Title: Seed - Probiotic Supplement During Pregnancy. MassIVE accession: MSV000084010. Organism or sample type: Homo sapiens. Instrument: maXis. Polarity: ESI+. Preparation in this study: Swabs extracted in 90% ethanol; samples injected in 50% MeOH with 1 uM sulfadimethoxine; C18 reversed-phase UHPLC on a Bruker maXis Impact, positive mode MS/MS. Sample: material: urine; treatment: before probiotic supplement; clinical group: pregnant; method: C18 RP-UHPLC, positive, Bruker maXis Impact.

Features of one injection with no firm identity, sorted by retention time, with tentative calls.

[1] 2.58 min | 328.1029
85.0271|7
107.0833|4
110.0598|20 = C6H8NO+
133.0718|4
134.0625|8
136.0781|5
141.0204|4
144.1035|5
149.0564|4
151.0869|5
152.0717|100 = C8H10NO2+
153.0747|5
166.0858|12 = C9H12NO2+
Interpretation: C14H18NO8+; most likely C14H17NO8 as [M+H]+. No structure assigned. Class: Organooxygen compounds. A better scan would help confirm this.
Ranked candidates for C14H17NO8 [M+H]+: 44% CC(=O)Nc1ccccc1OC1OC(C(=O)O)C(O)C(O)C1O | 9% Acetaminophen glucuronide, CC(=O)Nc1ccc(OC2OC(C(=O)O)C(O)C(O)C2O)cc1 | 3% CC(=O)Nc1ccc(OC(=O)C2OC(O)C(O)C(O)C2O)cc1 | 44% other

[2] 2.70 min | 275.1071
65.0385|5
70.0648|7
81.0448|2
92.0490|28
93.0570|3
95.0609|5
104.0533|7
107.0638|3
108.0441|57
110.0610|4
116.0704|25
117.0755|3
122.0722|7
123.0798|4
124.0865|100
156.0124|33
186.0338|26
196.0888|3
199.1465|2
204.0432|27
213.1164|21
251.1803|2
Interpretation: By mass alone: 116.0704 C5H10NO2+, 92.0490 C6H6N+, 70.0648 C4H8N+. No formula scored well. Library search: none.

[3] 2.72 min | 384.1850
81.0697|6 = C6H9+
131.0856|13 = C10H11+
133.1023|9 = C10H13+
143.0861|18 = C11H11+
145.1015|15 = C11H13+
147.1168|6 = C11H15+
155.0865|7 = C12H11+
157.1016|30 = C12H13+
159.1171|8 = C12H15+
169.1017|6 = C13H13+
171.1176|11 = C13H15+
183.1175|7 = C14H15+
185.1338|11
195.1182|18
197.1336|22 = C15H17+
198.1359|5
199.1487|100 = C15H19+
200.1518|15
209.1335|12 = C16H17+
211.1481|9 = C16H19+
213.1646|46 = C16H21+
214.1682|5
223.1496|8
225.1649|21 = C17H21+
236.1565|6
251.1804|69
252.1832|13
268.2071|32
269.1913|41
270.1931|11
286.2171|79 = C19H28NO+ loss of H2O4S
287.2194|13
304.2274|23 = C19H30NO2+ loss of SO3
305.2304|6
367.1566|6 = C19H27O5S+ loss of NH3
384.1843|61 = precursor
Interpretation: C19H30NO5S+; most likely C19H29NO5S as [M+H]+. No structure assigned.

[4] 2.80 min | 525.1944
115.0395|2
204.0871|9 = C8H14NO5+
205.0895|2
216.0892|82 = C10H10N5O+
217.0910|13
230.1077|8
240.0892|15 = C12H10N5O+
241.0902|2
246.0985|5
258.0986|3
268.0865|6 = C18H10N3+
272.1145|6 = C13H14N5O2+
300.1102|100 = C14H14N5O3+
301.1109|17
311.0901|3
315.1211|3
333.1302|7
343.1178|3
361.1263|15 = C15H17N6O5+
362.1312|3
375.1400|8 = C15H23N2O9+
393.1514|40
394.1524|12
395.1537|3
Interpretation: [M+H]+ of C21H28N6O10; best candidate, uncertain: COC(=O)NC(C(=O)OC)C(O)Cc1c(C)nc2n(C)c3c(ncn3C3OC(CO)C(O)C3O)c(=O)n12. Class: Purine nucleosides.
Ranked candidates for C21H28N6O10 [M+H]+: 58% COC(=O)NC(C(=O)OC)C(O)Cc1c(C)nc2n(C)c3c(ncn3C3OC(CO)C(O)C3O)c(=O)n12 | 42% other

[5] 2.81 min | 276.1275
79.0539|9 = C6H7+
84.0809|4
91.0539|16 = C7H7+
93.0695|27 = C7H9+
94.0657|3
95.0508|4
103.0532|2
105.0712|5
107.0493|16 = C7H7O+
107.0855|12 = C8H11+
108.0574|4
117.0693|23 = C9H9+
119.0854|4
120.0816|3
121.0646|19 = C8H9O+
121.1012|2
122.0600|8
133.0676|3
134.0973|4
135.0809|100 = C9H11O+
136.0838|11
139.0787|2
145.0657|10 = C10H9O+
146.0980|6
148.1128|14
153.0385|2
153.0914|9 = C9H13O2+
155.0640|2
158.1012|2
163.0757|56 = C10H11O2+
163.1222|2
164.0789|6
174.0955|2
175.1240|5
181.0869|16 = C10H13O3+ loss of C2H9NOS
182.0882|2
Interpretation: Tentative composition C12H22NO4S+.

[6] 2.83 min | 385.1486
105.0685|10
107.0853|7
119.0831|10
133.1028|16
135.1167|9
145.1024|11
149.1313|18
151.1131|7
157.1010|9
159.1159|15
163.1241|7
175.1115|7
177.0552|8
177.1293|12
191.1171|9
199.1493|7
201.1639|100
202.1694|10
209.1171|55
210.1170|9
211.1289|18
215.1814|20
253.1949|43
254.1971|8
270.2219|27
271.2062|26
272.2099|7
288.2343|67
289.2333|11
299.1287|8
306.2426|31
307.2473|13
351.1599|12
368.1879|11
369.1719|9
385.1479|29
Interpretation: Tentative composition C16H26NaO9+. Some main peaks are unassigned, so the spectrum may be mixed.

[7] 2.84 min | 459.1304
182.0503|79 = C6H8N5S+
183.0520|5
208.0295|100 = C7H6N5OS+
209.0320|15
210.0248|4 = C5H8NO8+
237.0454|8
255.0556|8 = C9H11N4O3S+
273.0681|4
325.0617|2
327.0865|28
328.0865|5
329.0872|2
Interpretation: Likely CSc1nc(NC(=O)NC(C(=O)O)C(C)O)c2ncn(C3OC(CO)C(O)C3O)c2n1 (C16H22N6O8S, [M+H]+).
Ranked candidates for C16H22N6O8S [M+H]+: 73% CSc1nc(NC(=O)NC(C(=O)O)C(C)O)c2ncn(C3OC(CO)C(O)C3O)c2n1 | 27% other

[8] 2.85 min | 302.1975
70.0650|9 = C4H8N+
81.0698|86 = C6H9+
82.0718|11
84.0797|6
85.0292|12 = C4H5O2+
99.0806|52 = C6H11O+
105.0718|6
114.0538|12
116.0717|15 = C5H10NO2+
129.0796|9
130.0651|12 = C9H8N+
132.0798|37
133.0836|5
138.0568|7
141.0910|7 = C8H13O2+
144.0823|8
144.1017|25 = C7H14NO2+
145.0516|6
145.1031|7
159.0922|100
160.0957|9
170.0615|16
171.0628|5
243.1267|6
285.1221|6
302.1972|32 = precursor
Interpretation: C15H28NO5+; most likely C15H27NO5 as [M+H]+. No structure assigned. A better scan would help confirm this.
Ranked candidates for C15H27NO5 [M+H]+: 11% CC1CCCC(CC(=O)OC(CC(=O)[O-])C[N+](C)(C)C)O1 (in silico) | 3% CCC1CCC(CC(=O)OC(CC(=O)[O-])C[N+](C)(C)C)O1 (in silico) | 86% other

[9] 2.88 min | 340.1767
79.0546|8 = C6H7+
85.0278|100 = C4H5O2+
86.0321|7
95.0495|5 = C6H7O+
105.0702|45 = C8H9+
106.0734|8
109.0610|6
115.0541|6 = C9H7+
119.0498|14 = C8H7O+
120.0799|7
133.0655|82 = C9H9O+
137.0612|5
144.1017|26 = C7H14NO2+
151.0756|24 = C9H11O2+
161.0613|29
179.0693|9
235.0974|11 = C13H15O4+
236.1012|5
263.0932|5
340.1761|33 = precursor
Interpretation: Tentatively the lipid CAR 10:4;O2 (C17H25NO6, [M+H]+).

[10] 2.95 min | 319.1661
85.0279|27 = C4H5O2+
109.0990|8
110.1061|3
120.0793|3
130.0657|100 = C9H8N+
131.0681|16
137.0952|3
144.1015|9 = C7H14NO2+
145.1076|4
176.0721|13
260.0921|4 = C14H14NO4+ loss of C3H9N
261.0934|4
319.1636|10 = precursor
Interpretation: [M+H]+ of C17H22N2O4; best candidate, uncertain: C[N+](C)(C)CC(CC(=O)[O-])OC(=O)Cc1c[nH]c2ccccc12.
Ranked candidates for C17H22N2O4 [M+H]+: 64% C[N+](C)(C)CC(CC(=O)[O-])OC(=O)Cc1c[nH]c2ccccc12 | 36% other

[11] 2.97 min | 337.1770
79.0547|6 = C6H7+
85.0276|34 = C4H5O2+
94.0649|5 = C6H8N+
105.0699|10 = C8H9+
106.0654|6 = C7H8N+
107.0850|6 = C8H11+
130.0637|20
133.0681|8
135.0436|22 = C8H7O2+
141.0181|4 = C6H5O4+
144.1025|21 = C7H14NO2+
148.0761|100 = C9H10NO+
149.0789|10
162.1162|4
176.0712|44 = C10H10NO2+
194.0816|4 = C10H12NO3+
237.0501|5 = C10H9N2O5+
237.0821|5
337.1769|14 = precursor
Interpretation: Tentative composition C17H25N2O5+.
Ranked candidates for C17H24N2O5 [M+H]+: 14% C[N+](C)(C)CC(CC(=O)[O-])OC(=O)CCC(=O)Nc1ccccc1 (in silico) | 86% other

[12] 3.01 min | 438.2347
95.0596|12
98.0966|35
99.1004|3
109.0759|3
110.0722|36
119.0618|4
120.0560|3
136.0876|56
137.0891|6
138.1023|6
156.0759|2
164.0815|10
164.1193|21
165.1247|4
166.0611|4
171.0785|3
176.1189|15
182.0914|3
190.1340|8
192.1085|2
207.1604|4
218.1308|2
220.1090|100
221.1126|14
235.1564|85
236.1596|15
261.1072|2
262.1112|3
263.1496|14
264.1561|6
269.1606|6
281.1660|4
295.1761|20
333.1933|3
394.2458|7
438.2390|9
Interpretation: By mass alone: 138.1023 C7H12N3+, 98.0966 C6H12N+. No formula scored well. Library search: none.

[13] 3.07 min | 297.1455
80.0487|3
81.0674|2
84.0811|6 = C5H10N+
130.0856|6 = C6H12NO2+
134.0976|100 = C9H12N+
135.0994|11
136.1103|2
143.0963|3
146.0600|2
146.0973|9 = C10H12N+
147.0988|2
163.1253|2
164.1072|3
174.0905|4
191.1160|5
192.1023|33 = C11H14NO2+
193.1066|7
197.1290|16 = C10H17N2O2+
209.1311|6
239.1392|8 = C12H19N2O3+ loss of C2H2O2
251.1410|8
255.1326|5
Interpretation: Tentative composition C14H21N2O5+. A better scan would help confirm this.

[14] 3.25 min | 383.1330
71.0487|5 = C4H7O+
81.0703|4 = C6H9+
84.0796|3
85.0276|4 = C4H5O2+
91.0513|3
93.0684|3
99.0810|7 = C6H11O+
105.0682|7
107.0843|7
109.0668|4
109.1018|21 = C8H13+
119.0852|5 = C9H11+
123.0094|4
123.1189|10
133.1011|45 = C10H13+
141.0192|22 = C6H5O4+
141.1275|98 = C9H17O+
142.1343|7
147.0863|3
151.1110|28 = C10H15O+
152.1155|3
169.1233|100 = C10H17O2+
170.1277|11
187.1318|7
207.1008|15
209.1156|6 = C10H18NaO3+
269.1898|3
286.2126|4
288.2317|5
Interpretation: C16H24NaO9+; most likely C16H24O9 as [M+Na]+. No structure assigned. A better scan would help confirm this.

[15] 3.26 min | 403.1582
86.0602|4
119.0820|4
121.0999|5
136.0511|4
163.0759|4
164.0453|4
164.0833|6
176.0825|12 = C11H12O2+•
181.0172|3
182.0568|8
192.0779|14 = C11H12O3+•
210.0543|4
210.0858|21
211.1685|4
227.1261|100 = C10H20NaO4+
228.1273|12
263.1236|6
269.1360|4 = C12H22NaO5+
403.1585|15 = precursor
Interpretation: The ion is C16H28NaO10+. A better scan would help confirm this.
